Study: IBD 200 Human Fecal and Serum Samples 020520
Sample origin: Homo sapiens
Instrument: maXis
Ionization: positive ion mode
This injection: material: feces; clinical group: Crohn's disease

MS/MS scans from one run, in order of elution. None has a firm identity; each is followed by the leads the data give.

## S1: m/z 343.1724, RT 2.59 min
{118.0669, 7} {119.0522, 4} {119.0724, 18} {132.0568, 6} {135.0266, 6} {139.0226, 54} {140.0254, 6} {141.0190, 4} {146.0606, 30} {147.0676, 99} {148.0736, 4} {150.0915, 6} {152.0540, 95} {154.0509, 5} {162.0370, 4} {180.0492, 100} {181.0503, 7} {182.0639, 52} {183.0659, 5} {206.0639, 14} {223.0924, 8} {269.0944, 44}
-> Likely formula C16H26N2O4S ([M+H]+, ion C16H27N2O4S+). This scan alone may not settle the call. Confidence 0.88.
Assigned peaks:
  135.0266 C8H7S+
  139.0226 C7H7OS+
  146.0606 C9H8NO+
  150.0915 C9H12NO+
  152.0540 C8H10NS+
  154.0509 C7H8NO3+
  180.0492 C9H10NOS+
  182.0639 C9H12NOS+
  223.0924 C11H15N2OS+
  269.0944 C12H17N2O3S+ (loss of C4H10O)

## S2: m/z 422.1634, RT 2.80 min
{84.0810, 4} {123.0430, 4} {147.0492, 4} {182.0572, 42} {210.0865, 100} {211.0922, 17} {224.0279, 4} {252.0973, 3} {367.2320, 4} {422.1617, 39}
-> Likely formula C19H24ClN5O4 ([M+H]+, ion C19H25ClN5O4+). Confidence 0.85.
Assigned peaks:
  84.0810 C5H10N+
  422.1617 C19H25ClN5O4+ (precursor)
Ranked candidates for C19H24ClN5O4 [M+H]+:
  O=c1n(CCCN2CCN(c3ccc(O)c(Cl)c3)CC2)nc2n1C=CC(O)C2O (0.50)
  something else (0.50)

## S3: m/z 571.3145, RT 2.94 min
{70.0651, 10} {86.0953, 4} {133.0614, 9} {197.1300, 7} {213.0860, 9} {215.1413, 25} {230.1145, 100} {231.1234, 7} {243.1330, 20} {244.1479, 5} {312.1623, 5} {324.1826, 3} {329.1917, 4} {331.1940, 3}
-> Likely formula C25H42N6O9 ([M+H]+, ion C25H43N6O9+). Confidence 0.71.
Assigned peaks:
  70.0651 C4H8N+
  86.0953 C5H12N+
  133.0614 C4H9N2O3+
  230.1145 C9H16N3O4+
Ranked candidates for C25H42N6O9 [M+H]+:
  CCC(C)C(NC(=O)C(N)CCC(=O)O)C(=O)NC(C(=O)N1CCCC1C(=O)NC(CC(N)=O)C(=O)O)C(C)C (0.12)
  something else (0.88)

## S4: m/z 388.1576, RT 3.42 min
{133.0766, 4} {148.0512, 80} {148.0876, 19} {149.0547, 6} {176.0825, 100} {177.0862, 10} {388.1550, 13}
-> [M+H]+ of C19H22ClN5O2; best candidate, uncertain: 4'-hydroxytrazodone, O=c1n(CCCN2CCN(c3ccc(O)c(Cl)c3)CC2)nc2ccccn12. Class: Diazinanes. Confidence 0.63.
Ranked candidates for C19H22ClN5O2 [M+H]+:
  4'-hydroxytrazodone, O=c1n(CCCN2CCN(c3ccc(O)c(Cl)c3)CC2)nc2ccccn12 (0.63)
  O=c1n(CCC[N+]2([O-])CCN(c3cccc(Cl)c3)CC2)nc2ccccn12 (0.04)
  something else (0.33)

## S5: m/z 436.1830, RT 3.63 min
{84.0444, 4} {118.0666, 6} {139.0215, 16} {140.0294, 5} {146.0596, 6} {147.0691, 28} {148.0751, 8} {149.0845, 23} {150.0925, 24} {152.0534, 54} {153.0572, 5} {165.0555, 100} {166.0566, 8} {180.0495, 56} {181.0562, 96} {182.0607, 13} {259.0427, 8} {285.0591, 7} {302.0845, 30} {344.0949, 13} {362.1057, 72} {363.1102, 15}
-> Best ion formula, uncertain: C22H30NO6S+. Confidence 0.68.
Assigned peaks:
  84.0444 C4H6NO+
  139.0215 C7H7OS+
  146.0596 C9H8NO+
  150.0925 C9H12NO+
  165.0555 C9H9O3+
  259.0427 C14H11O3S+
  302.0845 C16H16NO3S+
  362.1057 C18H20NO5S+ (loss of C4H10O)

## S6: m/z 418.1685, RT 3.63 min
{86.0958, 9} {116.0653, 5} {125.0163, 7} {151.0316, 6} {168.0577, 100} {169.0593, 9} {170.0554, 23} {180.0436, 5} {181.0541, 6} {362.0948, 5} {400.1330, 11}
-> [M+H]+ of C19H28ClNO7; probably CC(NC(C)(C)C)C(OC1OC(C(=O)O)C(O)C(O)C1O)c1cccc(Cl)c1 or a near isomer. Class: Organooxygen compounds. Confidence 0.72.
Assigned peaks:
  86.0958 C5H12N+
  125.0163 C7H6Cl+
  151.0316 C9H8Cl+
  168.0577 C9H11ClN+
Ranked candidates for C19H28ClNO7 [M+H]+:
  CC(NC(C)(C)C)C(OC1OC(C(=O)O)C(O)C(O)C1O)c1cccc(Cl)c1 (0.72)
  CC(C(O)c1cccc(Cl)c1)N(C1OC(C(=O)O)C(O)C(O)C1O)C(C)(C)C (0.05)
  something else (0.23)

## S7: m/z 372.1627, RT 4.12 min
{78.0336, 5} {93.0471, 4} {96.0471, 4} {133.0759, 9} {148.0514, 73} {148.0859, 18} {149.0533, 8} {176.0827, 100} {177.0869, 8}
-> [M+H]+ of C19H22ClN5O; best candidate, uncertain: Trazodone, O=c1n(CCCN2CCN(c3cccc(Cl)c3)CC2)nc2ccccn12. Confidence 0.56.
Assigned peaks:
  78.0336 C5H4N+
  148.0859 C8H10N3+
Ranked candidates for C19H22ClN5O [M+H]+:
  Trazodone, O=c1n(CCCN2CCN(c3cccc(Cl)c3)CC2)nc2ccccn12 (0.56)
  O=c1n(CCCN2CCN(c3ccc(Cl)cc3)CC2)nc2ccccn12 (0.09)
  O=c1n(CCCN2CCN(c3ccccc3Cl)CC2)nc2ccccn12 (0.04)
  something else (0.31)

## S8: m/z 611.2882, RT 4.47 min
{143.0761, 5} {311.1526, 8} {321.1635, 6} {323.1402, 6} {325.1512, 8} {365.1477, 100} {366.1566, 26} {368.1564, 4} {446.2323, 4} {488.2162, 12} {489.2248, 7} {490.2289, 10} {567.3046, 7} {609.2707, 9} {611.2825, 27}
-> Likely formula C33H40N4O6 ([M+Na]+, ion C33H40N4NaO6+). Another ion of the same compound would help confirm this. Confidence 0.72.

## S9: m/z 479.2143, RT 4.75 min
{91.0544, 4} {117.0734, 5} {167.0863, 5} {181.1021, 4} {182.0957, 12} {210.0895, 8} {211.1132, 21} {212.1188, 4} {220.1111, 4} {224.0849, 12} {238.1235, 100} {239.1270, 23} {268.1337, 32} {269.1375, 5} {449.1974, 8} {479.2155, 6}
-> Likely formula C28H31ClN2O3 ([M+H]+, ion C28H32ClN2O3+). This scan alone may not settle the call. Confidence 0.84.
Assigned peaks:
  167.0863 C13H11+
  181.1021 C14H13+
  211.1132 C15H15O+
  224.0849 C12H15ClNO+
  238.1235 C16H16NO+
  268.1337 C17H18NO2+
  449.1974 C27H30ClN2O2+ (loss of CH2O)

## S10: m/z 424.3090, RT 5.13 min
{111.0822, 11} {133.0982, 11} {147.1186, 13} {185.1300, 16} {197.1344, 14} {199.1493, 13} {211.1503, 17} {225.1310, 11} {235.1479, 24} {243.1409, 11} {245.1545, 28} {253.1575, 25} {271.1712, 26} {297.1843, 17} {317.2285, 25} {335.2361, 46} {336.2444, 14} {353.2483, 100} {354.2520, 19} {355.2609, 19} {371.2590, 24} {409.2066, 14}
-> [M+NH4]+ of C24H38O5; best candidate, uncertain: 7-Ketodeoxycholic acid, CC(CCC(=O)O)C1CCC2C3C(=O)CC4CC(O)CCC4(C)C3CC(O)C12C. Confidence 0.63.
Assigned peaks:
  111.0822 C7H11O+
  147.1186 C11H15+
  197.1344 C15H17+
  199.1493 C15H19+
  211.1503 C16H19+
  317.2285 C17H33O5+
  335.2361 C24H31O+ (loss of H11NO4)
  353.2483 C24H33O2+ (loss of H9NO3)
  371.2590 C24H35O3+ (loss of 2 H2O + NH3)
Ranked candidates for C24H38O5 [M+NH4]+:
  7-Ketodeoxycholic acid, CC(CCC(=O)O)C1CCC2C3C(=O)CC4CC(O)CCC4(C)C3CC(O)C12C (0.63)
  something else (0.37)

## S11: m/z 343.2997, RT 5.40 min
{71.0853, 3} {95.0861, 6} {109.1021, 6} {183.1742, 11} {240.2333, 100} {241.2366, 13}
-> Best ion formula, uncertain: C19H39N2O3+. This scan alone may not settle the call. Confidence 0.67.
Assigned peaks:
  95.0861 C7H11+
  109.1021 C8H13+
  183.1742 C12H23O+
  240.2333 C15H30NO+

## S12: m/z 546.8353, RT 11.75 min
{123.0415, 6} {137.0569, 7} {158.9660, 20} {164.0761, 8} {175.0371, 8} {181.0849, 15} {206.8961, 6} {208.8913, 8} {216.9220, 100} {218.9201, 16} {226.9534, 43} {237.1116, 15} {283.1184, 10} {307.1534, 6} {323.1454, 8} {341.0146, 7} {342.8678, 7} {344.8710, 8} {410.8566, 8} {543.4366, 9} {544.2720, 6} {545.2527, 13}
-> Likely inorganic or metal-containing ion. This scan alone may not settle the call. Confidence 0.68.

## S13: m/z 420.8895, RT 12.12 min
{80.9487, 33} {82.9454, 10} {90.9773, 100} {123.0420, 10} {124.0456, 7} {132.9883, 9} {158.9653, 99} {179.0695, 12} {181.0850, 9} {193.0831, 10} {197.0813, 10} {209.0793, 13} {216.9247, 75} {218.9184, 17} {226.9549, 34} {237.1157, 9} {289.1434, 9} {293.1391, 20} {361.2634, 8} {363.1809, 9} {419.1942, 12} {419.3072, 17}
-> Likely inorganic or metal-containing ion. Confidence 0.80.

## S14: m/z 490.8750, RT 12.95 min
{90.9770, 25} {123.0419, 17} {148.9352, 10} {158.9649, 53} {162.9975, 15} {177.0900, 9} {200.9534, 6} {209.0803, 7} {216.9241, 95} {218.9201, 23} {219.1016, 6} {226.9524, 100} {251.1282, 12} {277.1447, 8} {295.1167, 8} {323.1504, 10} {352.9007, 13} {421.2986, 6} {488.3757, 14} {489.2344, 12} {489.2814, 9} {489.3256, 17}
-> Likely inorganic or metal-containing ion. Confidence 0.80.
